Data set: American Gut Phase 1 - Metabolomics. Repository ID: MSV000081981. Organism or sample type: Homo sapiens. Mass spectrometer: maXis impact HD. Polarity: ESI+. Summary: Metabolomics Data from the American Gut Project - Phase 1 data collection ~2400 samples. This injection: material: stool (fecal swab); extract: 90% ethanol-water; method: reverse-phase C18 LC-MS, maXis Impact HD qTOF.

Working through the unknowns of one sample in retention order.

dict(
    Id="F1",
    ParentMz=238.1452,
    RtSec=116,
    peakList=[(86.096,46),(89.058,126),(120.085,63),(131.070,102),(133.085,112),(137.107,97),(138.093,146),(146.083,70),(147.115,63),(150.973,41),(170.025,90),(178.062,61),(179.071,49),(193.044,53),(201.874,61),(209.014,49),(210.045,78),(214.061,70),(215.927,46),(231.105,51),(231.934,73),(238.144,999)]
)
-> Tentative composition C13H20NO3+. This scan alone may not settle the call.

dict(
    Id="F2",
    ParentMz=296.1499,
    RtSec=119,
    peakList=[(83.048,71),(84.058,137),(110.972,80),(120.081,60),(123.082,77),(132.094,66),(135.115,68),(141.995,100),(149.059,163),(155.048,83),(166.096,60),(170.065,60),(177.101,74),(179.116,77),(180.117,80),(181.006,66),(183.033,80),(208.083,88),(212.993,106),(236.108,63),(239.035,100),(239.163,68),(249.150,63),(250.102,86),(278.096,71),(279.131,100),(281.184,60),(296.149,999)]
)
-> Tentative composition C15H22NO5+. This scan alone may not settle the call.

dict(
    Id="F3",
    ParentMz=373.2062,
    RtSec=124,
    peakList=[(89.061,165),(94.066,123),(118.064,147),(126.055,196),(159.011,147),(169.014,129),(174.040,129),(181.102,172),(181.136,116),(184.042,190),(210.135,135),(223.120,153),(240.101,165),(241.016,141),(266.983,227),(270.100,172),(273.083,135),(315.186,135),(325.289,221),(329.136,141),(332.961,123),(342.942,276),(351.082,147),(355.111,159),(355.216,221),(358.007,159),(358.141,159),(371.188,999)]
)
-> By mass alone: 126.055 C6H8NO2+, 94.066 C6H8N+. Formula: undetermined. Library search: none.

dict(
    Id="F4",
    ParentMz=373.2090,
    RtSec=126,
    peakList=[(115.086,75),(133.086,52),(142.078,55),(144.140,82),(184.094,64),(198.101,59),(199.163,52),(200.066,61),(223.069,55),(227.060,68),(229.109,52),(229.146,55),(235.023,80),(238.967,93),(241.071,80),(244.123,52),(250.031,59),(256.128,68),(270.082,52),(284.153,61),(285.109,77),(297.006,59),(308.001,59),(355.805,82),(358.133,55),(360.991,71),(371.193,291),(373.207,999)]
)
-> By mass alone: 133.086 C6H13O3+, 115.086 C5H11N2O+. Possible markers: 133.086 (polyethylene glycol unit). Formula: undetermined. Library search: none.

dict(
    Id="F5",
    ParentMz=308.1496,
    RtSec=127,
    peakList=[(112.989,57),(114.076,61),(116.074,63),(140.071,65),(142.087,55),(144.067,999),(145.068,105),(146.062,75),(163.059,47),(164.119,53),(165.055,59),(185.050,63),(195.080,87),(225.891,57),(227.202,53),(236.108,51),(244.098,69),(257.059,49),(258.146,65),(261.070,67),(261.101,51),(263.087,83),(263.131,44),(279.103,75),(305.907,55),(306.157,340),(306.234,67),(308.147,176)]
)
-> By mass alone: 142.087 C7H12NO2+, 140.071 C7H10NO2+. Formula: undetermined. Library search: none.

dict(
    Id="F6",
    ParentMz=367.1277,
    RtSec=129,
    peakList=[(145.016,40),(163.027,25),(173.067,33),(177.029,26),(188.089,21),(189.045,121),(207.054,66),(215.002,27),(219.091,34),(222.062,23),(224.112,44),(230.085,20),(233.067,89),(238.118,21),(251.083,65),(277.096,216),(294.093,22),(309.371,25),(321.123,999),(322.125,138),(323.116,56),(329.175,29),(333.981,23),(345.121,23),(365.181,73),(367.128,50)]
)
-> Tentative composition C18H18F3N2O3+. This scan alone may not settle the call.

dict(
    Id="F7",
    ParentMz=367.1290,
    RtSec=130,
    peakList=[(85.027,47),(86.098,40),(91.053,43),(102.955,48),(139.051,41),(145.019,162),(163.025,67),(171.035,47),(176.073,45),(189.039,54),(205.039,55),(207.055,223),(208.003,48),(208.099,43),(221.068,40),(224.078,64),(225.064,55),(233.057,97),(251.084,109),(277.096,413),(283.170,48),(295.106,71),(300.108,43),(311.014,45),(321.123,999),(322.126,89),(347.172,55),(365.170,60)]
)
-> C20H19N2O5+; most likely C20H18N2O5 as [M+H]+. No structure assigned.
Peak formulas, by exact mass: 207.055 = C13H7N2O+; 277.096 = C17H13N2O2+; 321.123 = C19H17N2O3+

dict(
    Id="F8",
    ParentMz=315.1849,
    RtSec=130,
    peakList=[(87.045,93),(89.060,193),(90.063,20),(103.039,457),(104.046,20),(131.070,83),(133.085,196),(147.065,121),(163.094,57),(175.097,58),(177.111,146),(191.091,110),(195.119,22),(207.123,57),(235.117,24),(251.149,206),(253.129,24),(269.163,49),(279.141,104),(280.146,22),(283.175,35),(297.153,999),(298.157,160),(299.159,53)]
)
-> Probably not a sample metabolite as such: magnesium adduct ion, MgC15H31O3S+.
